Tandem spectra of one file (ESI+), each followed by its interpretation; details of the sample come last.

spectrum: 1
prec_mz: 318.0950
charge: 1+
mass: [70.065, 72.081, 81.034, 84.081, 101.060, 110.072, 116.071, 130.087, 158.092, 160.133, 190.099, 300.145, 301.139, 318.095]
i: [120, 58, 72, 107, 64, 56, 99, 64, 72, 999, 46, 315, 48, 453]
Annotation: Low-mass fragments fit 160.133 C8H18NO2+, 158.092 C6H12N3O2+, 130.087 C6H12NO2+, 116.071 C5H10NO2+, 110.072 C5H8N3+, 101.060 C5H9O2+, 84.081 C5H10N+, 81.034 C5H5O+, 72.081 C4H10N+, 70.065 C4H8N+. Formula: undetermined. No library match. RT = 0.3 min

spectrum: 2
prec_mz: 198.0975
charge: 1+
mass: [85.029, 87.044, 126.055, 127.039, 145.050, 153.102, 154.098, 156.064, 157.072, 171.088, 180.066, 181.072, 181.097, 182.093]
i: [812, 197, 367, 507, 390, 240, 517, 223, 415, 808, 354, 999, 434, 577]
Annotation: Ion formula probably C6H16NO6+. RT = 0.3 min

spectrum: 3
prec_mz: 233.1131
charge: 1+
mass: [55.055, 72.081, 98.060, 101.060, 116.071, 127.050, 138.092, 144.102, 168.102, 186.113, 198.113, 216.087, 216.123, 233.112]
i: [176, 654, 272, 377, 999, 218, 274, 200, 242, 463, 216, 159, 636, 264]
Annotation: Ion C9H17N2O5+, likely [M+H]+ of C9H16N2O5; structure open. Class: Carboxylic acids and derivatives. RT = 0.3 min.
Annotated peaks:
- m/z 55.055 C4H7+
- m/z 72.081 C4H10N+
- m/z 98.060 C5H8NO+
- m/z 101.060 C5H9O2+
- m/z 116.071 C5H10NO2+
- m/z 127.050 C5H7N2O2+
- m/z 138.092 C8H12NO+
- m/z 144.102 C7H14NO2+
- m/z 216.087 C9H14NO5+
- m/z 233.112 C9H17N2O5+ (precursor)

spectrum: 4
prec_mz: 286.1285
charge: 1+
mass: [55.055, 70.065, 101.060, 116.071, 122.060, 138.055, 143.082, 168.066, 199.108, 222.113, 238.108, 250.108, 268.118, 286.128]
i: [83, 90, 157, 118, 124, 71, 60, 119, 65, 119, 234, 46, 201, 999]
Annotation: Ion formula probably C13H20NO6+. The call may need more than this one scan. RT = 0.3 min.
Annotated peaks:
- m/z 55.055 C4H7+
- m/z 70.065 C4H8N+
- m/z 101.060 C5H9O2+
- m/z 116.071 C5H10NO2+
- m/z 122.060 C7H8NO+
- m/z 138.055 C7H8NO2+
- m/z 168.066 C8H10NO3+
- m/z 222.113 C12H16NO3+
- m/z 238.108 C12H16NO4+
- m/z 250.108 C13H16NO4+
- m/z 268.118 C13H18NO5+
- m/z 286.128 C13H20NO6+ (precursor)

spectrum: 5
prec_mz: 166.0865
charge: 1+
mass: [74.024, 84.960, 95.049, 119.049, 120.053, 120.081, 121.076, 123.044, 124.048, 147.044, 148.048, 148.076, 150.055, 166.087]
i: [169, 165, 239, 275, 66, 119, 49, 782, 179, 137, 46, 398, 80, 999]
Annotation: Ion C9H12NO2+, likely [M+H]+ of C9H11NO2; structure open. RT = 0.3 min.
Annotated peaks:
- m/z 74.024 C2H4NO2+
- m/z 95.049 C6H7O+
- m/z 119.049 C8H7O+
- m/z 120.081 C8H10N+
- m/z 123.044 C7H7O2+
- m/z 148.076 C9H10NO+
- m/z 150.055 C8H8NO2+
- m/z 166.087 C9H12NO2+ (precursor)

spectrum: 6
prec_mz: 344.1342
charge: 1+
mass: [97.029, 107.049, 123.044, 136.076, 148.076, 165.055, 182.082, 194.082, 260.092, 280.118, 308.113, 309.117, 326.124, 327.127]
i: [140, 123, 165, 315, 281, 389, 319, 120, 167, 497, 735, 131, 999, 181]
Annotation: Likely N-Fructosyl tyrosine, O=C(O)C(Cc1ccc(O)cc1)NCC1(O)OC(CO)C(O)C1O or a close isomer (C15H21NO8, [M+H]+). Class: Carboxylic acids and derivatives. RT = 0.3 min.
Possible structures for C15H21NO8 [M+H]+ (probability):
- N-(1-deoxy-fructopyranos-1-yl)-tyrosine betaine, O=C(O)C(Cc1ccc(O)cc1)NCC1(O)OCC(O)C(O)C1O (18%)
- N-Fructosyl tyrosine, O=C(O)C(Cc1ccc(O)cc1)NCC1(O)OC(CO)C(O)C1O (17%)
- O=C(O)C(Cc1ccc(O)cc1)NCC(=O)C(O)C(O)C(O)CO (3%)
- something else (62%)
Annotated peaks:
- m/z 97.029 C5H5O2+
- m/z 107.049 C7H7O+
- m/z 123.044 C7H7O2+
- m/z 136.076 C8H10NO+
- m/z 148.076 C9H10NO+
- m/z 165.055 C9H9O3+
- m/z 182.082 C9H12NO3+
- m/z 194.082 C10H12NO3+
- m/z 260.092 C14H14NO4+
- m/z 280.118 C14H18NO5+
- m/z 308.113 C15H18NO6+
- m/z 326.124 C15H20NO7+

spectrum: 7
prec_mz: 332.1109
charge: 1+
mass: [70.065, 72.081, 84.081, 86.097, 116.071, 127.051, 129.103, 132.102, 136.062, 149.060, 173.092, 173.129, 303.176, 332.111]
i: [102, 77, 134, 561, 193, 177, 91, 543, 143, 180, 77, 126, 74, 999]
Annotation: Ion formula probably C15H19NNaO6+. Another ion of the same compound would help confirm this. RT = 0.4 min.
Annotated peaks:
- m/z 70.065 C4H8N+
- m/z 72.081 C4H10N+
- m/z 84.081 C5H10N+
- m/z 86.097 C5H12N+
- m/z 116.071 C5H10NO2+
- m/z 132.102 C6H14NO2+
- m/z 149.060 C9H9O2+
- m/z 332.111 C15H19NNaO6+ (precursor)

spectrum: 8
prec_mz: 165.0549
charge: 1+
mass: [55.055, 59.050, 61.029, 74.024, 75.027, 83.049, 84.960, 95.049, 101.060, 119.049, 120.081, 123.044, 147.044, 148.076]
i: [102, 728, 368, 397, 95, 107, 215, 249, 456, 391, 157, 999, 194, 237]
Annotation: Neutral losses: H2O to 147.044, C2H2O to 123.044, CH2O2 to 119.049. Low-mass fragments fit 123.044 C7H7O2+, 101.060 C5H9O2+, 95.049 C6H7O+, 83.049 C5H7O+, 59.050 C3H7O+, 55.055 C4H7+. Formula: undetermined. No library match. RT = 0.4 min

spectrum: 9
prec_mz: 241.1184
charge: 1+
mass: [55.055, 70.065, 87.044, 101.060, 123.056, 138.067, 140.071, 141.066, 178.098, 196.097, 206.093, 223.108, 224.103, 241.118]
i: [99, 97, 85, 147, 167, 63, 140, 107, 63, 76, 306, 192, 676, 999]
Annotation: Ion formula probably C11H17N2O4+. RT = 0.4 min.
Annotated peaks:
- m/z 55.055 C4H7+
- m/z 70.065 C4H8N+
- m/z 87.044 C4H7O2+
- m/z 101.060 C5H9O2+
- m/z 123.056 C6H7N2O+
- m/z 140.071 C7H10NO2+
- m/z 141.066 C6H9N2O2+
- m/z 196.097 C10H14NO3+
- m/z 223.108 C11H15N2O3+
- m/z 241.118 C11H17N2O4+ (precursor)

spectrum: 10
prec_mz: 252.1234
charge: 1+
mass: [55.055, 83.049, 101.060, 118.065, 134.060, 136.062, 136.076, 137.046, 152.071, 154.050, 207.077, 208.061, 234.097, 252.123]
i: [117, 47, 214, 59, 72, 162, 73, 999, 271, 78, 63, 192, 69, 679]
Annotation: Ion formula C13H18NO4+; adduct and structure open. A better scan would help confirm this. RT = 0.4 min

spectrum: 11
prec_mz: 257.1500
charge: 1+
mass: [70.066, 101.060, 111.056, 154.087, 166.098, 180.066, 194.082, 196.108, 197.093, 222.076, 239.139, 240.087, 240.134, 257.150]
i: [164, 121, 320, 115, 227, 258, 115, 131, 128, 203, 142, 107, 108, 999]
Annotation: Ion formula probably C12H21N2O4+. RT = 0.4 min.
Annotated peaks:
- m/z 70.066 C4H8N+
- m/z 101.060 C5H9O2+
- m/z 111.056 C5H7N2O+
- m/z 154.087 C8H12NO2+
- m/z 180.066 C9H10NO3+
- m/z 194.082 C10H12NO3+
- m/z 197.093 C9H13N2O3+
- m/z 239.139 C12H19N2O3+
- m/z 257.150 C12H21N2O4+ (precursor)

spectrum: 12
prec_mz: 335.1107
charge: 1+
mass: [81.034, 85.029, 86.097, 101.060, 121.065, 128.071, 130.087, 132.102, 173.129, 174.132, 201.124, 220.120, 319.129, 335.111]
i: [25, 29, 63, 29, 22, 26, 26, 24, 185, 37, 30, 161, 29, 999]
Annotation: Low-mass fragments fit 173.129 C8H17N2O2+, 132.102 C6H14NO2+, 130.087 C6H12NO2+, 128.071 C6H10NO2+, 121.065 C8H9O+, 101.060 C5H9O2+, 86.097 C5H12N+, 85.029 C4H5O2+, 81.034 C5H5O+. Often a marker: 86.097 (leucine or isoleucine immonium); isomers are possible. Formula: undetermined. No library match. RT = 0.4 min

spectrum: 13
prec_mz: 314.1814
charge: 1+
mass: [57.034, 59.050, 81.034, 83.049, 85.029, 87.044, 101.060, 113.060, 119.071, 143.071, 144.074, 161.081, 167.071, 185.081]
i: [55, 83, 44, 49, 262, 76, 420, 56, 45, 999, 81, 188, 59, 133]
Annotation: Ion C12H28NO8+, likely [M+NH4]+ of C12H24O8; structure open. RT = 0.4 min.
Annotated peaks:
- m/z 57.034 C3H5O+
- m/z 59.050 C3H7O+
- m/z 81.034 C5H5O+
- m/z 83.049 C5H7O+
- m/z 85.029 C4H5O2+
- m/z 87.044 C4H7O2+
- m/z 101.060 C5H9O2+
- m/z 113.060 C6H9O2+
- m/z 119.071 C5H11O3+
- m/z 143.071 C7H11O3+
- m/z 161.081 C7H13O4+
- m/z 167.071 C9H11O3+
- m/z 185.081 C9H13O4+

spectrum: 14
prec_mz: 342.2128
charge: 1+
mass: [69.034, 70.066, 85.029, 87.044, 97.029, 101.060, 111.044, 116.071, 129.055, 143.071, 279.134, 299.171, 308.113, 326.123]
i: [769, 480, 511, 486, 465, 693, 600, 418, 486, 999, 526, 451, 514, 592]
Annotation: Low-mass fragments fit 129.055 C6H9O3+, 116.071 C5H10NO2+, 111.044 C6H7O2+, 101.060 C5H9O2+, 97.029 C5H5O2+, 87.044 C4H7O2+, 85.029 C4H5O2+, 70.066 C4H8N+, 69.034 C4H5O+. Often a marker: 70.066 (proline immonium); isomers are possible. Formula candidates: C14H32NO8+, score 0.50. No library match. RT = 0.4 min

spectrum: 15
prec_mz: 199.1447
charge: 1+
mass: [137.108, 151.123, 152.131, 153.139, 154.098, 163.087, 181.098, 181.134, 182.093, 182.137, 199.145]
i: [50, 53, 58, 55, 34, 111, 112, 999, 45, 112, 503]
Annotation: Ion C10H19N2O2+, likely [M+H]+ of C10H18N2O2; structure open. RT = 0.4 min.
Annotated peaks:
- m/z 137.108 C8H13N2+
- m/z 151.123 C9H15N2+
- m/z 153.139 C9H17N2+
- m/z 181.134 C10H17N2O+
- m/z 199.145 C10H19N2O2+ (precursor)

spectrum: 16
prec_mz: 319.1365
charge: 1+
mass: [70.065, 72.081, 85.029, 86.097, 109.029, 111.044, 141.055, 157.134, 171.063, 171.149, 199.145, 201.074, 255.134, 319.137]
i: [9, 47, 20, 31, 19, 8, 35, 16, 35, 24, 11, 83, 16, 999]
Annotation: Low-mass fragments fit 171.149 C9H19N2O+, 157.134 C8H17N2O+, 141.055 C7H9O3+, 111.044 C6H7O2+, 109.029 C6H5O2+, 86.097 C5H12N+, 85.029 C4H5O2+, 72.081 C4H10N+, 70.065 C4H8N+. Often a marker: 86.097 (leucine or isoleucine immonium); isomers are possible. Formula: undetermined. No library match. RT = 0.4 min

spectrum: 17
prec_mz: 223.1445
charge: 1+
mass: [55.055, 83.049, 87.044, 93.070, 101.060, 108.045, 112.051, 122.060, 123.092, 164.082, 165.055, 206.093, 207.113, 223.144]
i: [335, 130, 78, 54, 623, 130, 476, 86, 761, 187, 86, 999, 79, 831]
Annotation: Ion formula C12H19N2O2+; adduct and structure open. RT = 0.5 min.
Annotated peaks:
- m/z 55.055 C4H7+
- m/z 83.049 C5H7O+
- m/z 87.044 C4H7O2+
- m/z 93.070 C7H9+
- m/z 101.060 C5H9O2+
- m/z 108.045 C6H6NO+
- m/z 122.060 C7H8NO+
- m/z 123.092 C7H11N2+
- m/z 207.113 C11H15N2O2+
- m/z 223.144 C12H19N2O2+ (precursor)

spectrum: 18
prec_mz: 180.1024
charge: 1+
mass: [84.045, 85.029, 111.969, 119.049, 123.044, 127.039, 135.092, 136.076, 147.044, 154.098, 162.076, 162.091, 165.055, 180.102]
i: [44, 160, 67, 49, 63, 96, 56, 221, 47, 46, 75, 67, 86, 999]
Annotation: Neutral losses: H2O to 162.091. Low-mass fragments fit 136.076 C8H10NO+, 135.092 C8H11N2+, 123.044 C7H7O2+, 85.029 C4H5O2+, 84.045 C4H6NO+. Often a marker: 136.076 (tyrosine immonium), 84.045 (glutamate or glutamine fragment); isomers are possible. Formula: undetermined. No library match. RT = 0.5 min

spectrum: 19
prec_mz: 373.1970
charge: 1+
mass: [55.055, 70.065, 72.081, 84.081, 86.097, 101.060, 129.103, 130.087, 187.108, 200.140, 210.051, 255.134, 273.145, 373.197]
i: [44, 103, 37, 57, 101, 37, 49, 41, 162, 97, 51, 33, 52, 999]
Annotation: Low-mass fragments fit 130.087 C6H12NO2+, 129.103 C6H13N2O+, 101.060 C5H9O2+, 86.097 C5H12N+, 84.081 C5H10N+, 72.081 C4H10N+, 70.065 C4H8N+, 55.055 C4H7+. Often a marker: 84.081 (lysine or pipecolate immonium), 70.065 (proline immonium); isomers are possible. Formula candidates: C17H29N2O7+, score 0.23. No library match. RT = 0.5 min

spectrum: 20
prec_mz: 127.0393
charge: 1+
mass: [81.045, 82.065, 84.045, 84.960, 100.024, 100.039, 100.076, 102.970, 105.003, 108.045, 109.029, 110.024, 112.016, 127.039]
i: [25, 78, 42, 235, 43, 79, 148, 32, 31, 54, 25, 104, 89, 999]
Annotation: Ion formula probably C6H7O3+. The call may need more than this one scan. RT = 0.5 min

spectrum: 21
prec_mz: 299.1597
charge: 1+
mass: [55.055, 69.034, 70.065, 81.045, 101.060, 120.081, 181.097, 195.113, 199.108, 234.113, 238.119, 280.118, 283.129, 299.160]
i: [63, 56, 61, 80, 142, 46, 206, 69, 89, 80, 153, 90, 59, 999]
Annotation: Ion formula probably C14H23N2O5+. Another ion of the same compound would help confirm this. RT = 0.5 min.
Annotated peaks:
- m/z 55.055 C4H7+
- m/z 69.034 C4H5O+
- m/z 70.065 C4H8N+
- m/z 81.045 C4H5N2+
- m/z 101.060 C5H9O2+
- m/z 120.081 C8H10N+
- m/z 181.097 C9H13N2O2+
- m/z 195.113 C10H15N2O2+
- m/z 199.108 C9H15N2O3+
- m/z 234.113 C13H16NO3+
- m/z 283.129 C13H19N2O5+
- m/z 299.160 C14H23N2O5+ (precursor)

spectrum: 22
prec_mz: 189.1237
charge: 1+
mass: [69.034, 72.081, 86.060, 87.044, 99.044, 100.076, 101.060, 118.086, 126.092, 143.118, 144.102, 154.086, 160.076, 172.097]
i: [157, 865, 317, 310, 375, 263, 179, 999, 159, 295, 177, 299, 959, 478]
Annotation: Ion C8H17N2O3+, likely [M+H]+ of C8H16N2O3; structure open. RT = 0.5 min.
Annotated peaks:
- m/z 69.034 C4H5O+
- m/z 72.081 C4H10N+
- m/z 86.060 C4H8NO+
- m/z 87.044 C4H7O2+
- m/z 99.044 C5H7O2+
- m/z 100.076 C5H10NO+
- m/z 101.060 C5H9O2+
- m/z 118.086 C5H12NO2+
- m/z 126.092 C7H12NO+
- m/z 143.118 C7H15N2O+
- m/z 144.102 C7H14NO2+
- m/z 154.086 C8H12NO2+
- m/z 172.097 C8H14NO3+

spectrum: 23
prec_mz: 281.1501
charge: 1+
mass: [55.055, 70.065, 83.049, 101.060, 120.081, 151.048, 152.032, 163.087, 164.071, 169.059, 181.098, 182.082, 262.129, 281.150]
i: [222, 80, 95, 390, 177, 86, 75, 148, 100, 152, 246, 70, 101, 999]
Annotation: Ion C14H21N2O4+, likely [M+H]+ of C14H20N2O4; structure open. Class: Carboxylic acids and derivatives. A better scan would help confirm this. RT = 0.5 min.
Possible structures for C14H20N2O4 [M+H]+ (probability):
- Val-Tyr, CC(C)C(N)C(=O)NC(Cc1ccc(O)cc1)C(=O)O (13%)
- Tyrosyl-Valine, CC(C)C(NC(=O)C(N)Cc1ccc(O)cc1)C(=O)O (6%)
- something else (81%)
Annotated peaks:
- m/z 55.055 C4H7+
- m/z 70.065 C4H8N+
- m/z 83.049 C5H7O+
- m/z 101.060 C5H9O2+
- m/z 120.081 C8H10N+
- m/z 163.087 C9H11N2O+
- m/z 164.071 C9H10NO2+
- m/z 181.098 C9H13N2O2+
- m/z 182.082 C9H12NO3+
- m/z 281.150 C14H21N2O4+ (precursor)

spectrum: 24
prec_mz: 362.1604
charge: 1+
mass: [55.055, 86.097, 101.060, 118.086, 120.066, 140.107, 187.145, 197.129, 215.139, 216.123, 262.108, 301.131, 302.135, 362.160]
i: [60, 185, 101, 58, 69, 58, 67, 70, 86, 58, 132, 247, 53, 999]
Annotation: Ion formula probably C19H24NO6+. RT = 0.6 min.
Annotated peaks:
- m/z 55.055 C4H7+
- m/z 86.097 C5H12N+
- m/z 101.060 C5H9O2+
- m/z 118.086 C5H12NO2+
- m/z 120.066 C4H10NO3+
- m/z 140.107 C8H14NO+
- m/z 216.123 C10H18NO4+
- m/z 262.108 C14H16NO4+
- m/z 301.131 C17H19NO4+•
- m/z 362.160 C19H24NO6+ (precursor)

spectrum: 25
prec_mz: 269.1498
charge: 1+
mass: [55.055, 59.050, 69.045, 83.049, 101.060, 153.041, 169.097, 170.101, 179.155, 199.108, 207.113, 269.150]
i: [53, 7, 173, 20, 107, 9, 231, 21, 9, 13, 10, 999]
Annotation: Ion formula probably C13H21N2O4+. RT = 0.6 min.
Possible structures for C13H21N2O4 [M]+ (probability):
- O=C(O)CCCCn1cc[n+](CCCCC(=O)O)c1 (in silico) (17%)
- something else (83%)
Annotated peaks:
- m/z 55.055 C4H7+
- m/z 69.045 C3H5N2+
- m/z 83.049 C5H7O+
- m/z 101.060 C5H9O2+
- m/z 169.097 C8H13N2O2+
- m/z 199.108 C9H15N2O3+
- m/z 207.113 C11H15N2O2+
- m/z 269.150 C13H21N2O4+ (precursor)

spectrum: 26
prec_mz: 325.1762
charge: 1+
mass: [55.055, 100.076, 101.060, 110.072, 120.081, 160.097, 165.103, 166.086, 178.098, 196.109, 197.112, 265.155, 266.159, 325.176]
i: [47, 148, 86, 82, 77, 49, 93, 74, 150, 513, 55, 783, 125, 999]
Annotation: Ion formula probably C16H25N2O5+. A better scan would help confirm this. RT = 0.6 min.
Annotated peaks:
- m/z 55.055 C4H7+
- m/z 100.076 C5H10NO+
- m/z 101.060 C5H9O2+
- m/z 120.081 C8H10N+
- m/z 160.097 C7H14NO3+
- m/z 165.103 C9H13N2O+
- m/z 166.086 C9H12NO2+
- m/z 265.155 C14H21N2O3+
- m/z 325.176 C16H25N2O5+ (precursor)

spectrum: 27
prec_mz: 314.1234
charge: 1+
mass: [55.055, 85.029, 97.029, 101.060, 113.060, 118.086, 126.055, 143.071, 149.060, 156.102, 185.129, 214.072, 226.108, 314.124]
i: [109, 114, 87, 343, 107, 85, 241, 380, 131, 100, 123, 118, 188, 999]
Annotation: Ion formula C14H20NO7+; adduct and structure open. A better scan would help confirm this. RT = 0.6 min.
Annotated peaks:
- m/z 55.055 C4H7+
- m/z 85.029 C4H5O2+
- m/z 97.029 C5H5O2+
- m/z 101.060 C5H9O2+
- m/z 113.060 C6H9O2+
- m/z 118.086 C5H12NO2+
- m/z 126.055 C6H8NO2+
- m/z 143.071 C7H11O3+
- m/z 149.060 C9H9O2+
- m/z 156.102 C8H14NO2+
- m/z 214.072 C9H12NO5+
- m/z 226.108 C11H16NO4+
- m/z 314.124 C14H20NO7+ (precursor)

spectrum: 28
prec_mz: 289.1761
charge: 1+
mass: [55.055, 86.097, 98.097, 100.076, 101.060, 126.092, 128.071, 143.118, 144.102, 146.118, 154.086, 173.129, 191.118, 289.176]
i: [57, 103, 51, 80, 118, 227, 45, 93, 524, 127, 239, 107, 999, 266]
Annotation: Ion C13H25N2O5+, likely [M+H]+ of C13H24N2O5; structure open. Class: Carboxylic acids and derivatives. A better scan would help confirm this. RT = 0.6 min.
Annotated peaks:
- m/z 55.055 C4H7+
- m/z 86.097 C5H12N+
- m/z 98.097 C6H12N+
- m/z 100.076 C5H10NO+
- m/z 101.060 C5H9O2+
- m/z 126.092 C7H12NO+
- m/z 128.071 C6H10NO2+
- m/z 143.118 C7H15N2O+
- m/z 144.102 C7H14NO2+
- m/z 146.118 C7H16NO2+
- m/z 154.086 C8H12NO2+
- m/z 173.129 C8H17N2O2+
- m/z 191.118 C11H15N2O+
- m/z 289.176 C13H25N2O5+ (precursor)

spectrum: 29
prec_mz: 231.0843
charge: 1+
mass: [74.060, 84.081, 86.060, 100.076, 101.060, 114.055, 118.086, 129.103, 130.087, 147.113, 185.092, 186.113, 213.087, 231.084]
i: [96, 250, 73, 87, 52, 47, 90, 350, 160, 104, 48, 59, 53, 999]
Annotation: Low-mass fragments fit 114.055 C5H8NO2+, 101.060 C5H9O2+, 100.076 C5H10NO+, 86.060 C4H8NO+, 84.081 C5H10N+, 74.060 C3H8NO+. Often a marker: 84.081 (lysine or pipecolate immonium); isomers are possible. Formula: undetermined. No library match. RT = 0.6 min

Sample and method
Sample origin: Homo sapiens
Mass spectrometer: Q Exactive
Study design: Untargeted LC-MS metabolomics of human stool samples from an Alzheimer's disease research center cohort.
This injection: material: stool
Data set: U19 Stanford ADRC Samples
